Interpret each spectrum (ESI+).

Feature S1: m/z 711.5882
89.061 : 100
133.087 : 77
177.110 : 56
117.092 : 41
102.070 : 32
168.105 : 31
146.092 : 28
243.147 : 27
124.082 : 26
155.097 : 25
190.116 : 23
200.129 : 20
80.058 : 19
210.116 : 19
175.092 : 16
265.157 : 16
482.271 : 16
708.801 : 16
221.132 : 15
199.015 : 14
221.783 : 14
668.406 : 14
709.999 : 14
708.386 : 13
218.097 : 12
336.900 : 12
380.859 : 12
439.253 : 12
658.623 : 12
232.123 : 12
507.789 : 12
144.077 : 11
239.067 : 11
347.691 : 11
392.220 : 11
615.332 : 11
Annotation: By mass alone: 146.092 C5H12N3O2+, 117.092 C6H13O2+, 89.061 C4H9O2+. It comes off at 266 s.

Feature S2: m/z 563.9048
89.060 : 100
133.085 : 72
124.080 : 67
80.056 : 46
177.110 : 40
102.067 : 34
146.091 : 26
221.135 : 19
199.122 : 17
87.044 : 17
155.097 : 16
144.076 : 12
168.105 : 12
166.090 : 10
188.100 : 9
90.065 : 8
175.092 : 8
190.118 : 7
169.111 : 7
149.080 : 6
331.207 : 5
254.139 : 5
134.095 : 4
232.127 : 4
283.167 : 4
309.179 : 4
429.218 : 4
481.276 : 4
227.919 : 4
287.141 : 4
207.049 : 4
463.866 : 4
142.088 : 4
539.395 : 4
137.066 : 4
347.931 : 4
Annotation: By mass alone: 144.076 C5H10N3O2+, 89.060 C4H9O2+, 87.044 C4H7O2+. It comes off at 263 s.

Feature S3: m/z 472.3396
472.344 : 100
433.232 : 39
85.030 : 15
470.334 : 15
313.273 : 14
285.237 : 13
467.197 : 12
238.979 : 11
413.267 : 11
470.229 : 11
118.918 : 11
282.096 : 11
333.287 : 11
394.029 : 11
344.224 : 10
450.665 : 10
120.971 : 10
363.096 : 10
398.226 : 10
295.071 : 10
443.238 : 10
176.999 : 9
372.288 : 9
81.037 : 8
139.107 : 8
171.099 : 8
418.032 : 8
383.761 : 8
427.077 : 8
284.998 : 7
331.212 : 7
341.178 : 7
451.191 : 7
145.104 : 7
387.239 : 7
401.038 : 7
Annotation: Losses from the precursor: C3H9N to 413.267. By mass alone: 85.030 C4H5O2+. It comes off at 353 s.

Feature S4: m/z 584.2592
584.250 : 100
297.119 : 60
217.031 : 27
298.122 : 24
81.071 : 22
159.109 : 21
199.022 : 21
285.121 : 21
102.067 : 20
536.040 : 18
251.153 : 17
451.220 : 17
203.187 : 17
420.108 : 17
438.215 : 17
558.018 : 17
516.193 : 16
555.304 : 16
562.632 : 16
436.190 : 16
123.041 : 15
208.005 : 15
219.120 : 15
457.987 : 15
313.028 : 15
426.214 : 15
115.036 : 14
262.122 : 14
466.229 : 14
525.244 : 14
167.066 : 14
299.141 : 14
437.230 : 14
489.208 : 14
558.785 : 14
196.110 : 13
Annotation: Losses from the precursor: C5H8 to 516.193. By mass alone: 81.071 C6H9+. It comes off at 281 s.

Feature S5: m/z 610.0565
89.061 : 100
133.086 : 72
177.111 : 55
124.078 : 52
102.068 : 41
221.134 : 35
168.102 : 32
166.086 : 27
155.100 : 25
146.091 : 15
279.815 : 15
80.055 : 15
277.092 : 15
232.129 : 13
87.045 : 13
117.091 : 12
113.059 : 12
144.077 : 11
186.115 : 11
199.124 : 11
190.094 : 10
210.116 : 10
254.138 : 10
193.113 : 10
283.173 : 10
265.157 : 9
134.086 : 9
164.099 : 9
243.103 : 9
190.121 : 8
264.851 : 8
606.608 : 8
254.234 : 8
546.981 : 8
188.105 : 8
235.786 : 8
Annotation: By mass alone: 89.061 C4H9O2+, 87.045 C4H7O2+. It comes off at 264 s.

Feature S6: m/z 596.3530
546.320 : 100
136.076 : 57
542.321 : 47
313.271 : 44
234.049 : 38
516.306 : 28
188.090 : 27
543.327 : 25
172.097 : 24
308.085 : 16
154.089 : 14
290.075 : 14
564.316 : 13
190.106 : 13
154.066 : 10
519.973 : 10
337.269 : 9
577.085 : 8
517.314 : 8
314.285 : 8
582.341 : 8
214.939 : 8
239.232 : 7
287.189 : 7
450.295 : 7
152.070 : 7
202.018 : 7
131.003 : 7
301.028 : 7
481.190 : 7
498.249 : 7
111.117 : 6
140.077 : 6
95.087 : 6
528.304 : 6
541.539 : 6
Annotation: Losses from the precursor: 3 H2O to 542.321. By mass alone: 111.117 C8H15+. It comes off at 355 s.

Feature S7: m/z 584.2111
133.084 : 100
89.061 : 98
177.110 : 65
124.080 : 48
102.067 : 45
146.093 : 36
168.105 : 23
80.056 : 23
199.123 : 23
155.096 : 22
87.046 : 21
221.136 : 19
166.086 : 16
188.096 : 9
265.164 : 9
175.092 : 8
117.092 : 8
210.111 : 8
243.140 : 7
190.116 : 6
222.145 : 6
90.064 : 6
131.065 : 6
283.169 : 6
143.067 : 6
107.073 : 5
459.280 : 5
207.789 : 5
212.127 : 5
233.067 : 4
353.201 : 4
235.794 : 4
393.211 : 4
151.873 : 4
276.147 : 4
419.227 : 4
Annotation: By mass alone: 117.092 C6H13O2+, 89.061 C4H9O2+. It comes off at 264 s.

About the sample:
Sample origin: Homo sapiens
MS platform: impact
Material: feces
Extract: ethanol-water (9:1)
Method: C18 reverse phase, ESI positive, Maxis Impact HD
Time: day 18
Clinical group: healthy
Study: Malawi Legume Study
Tags: Stool, metabolomics
MassIVE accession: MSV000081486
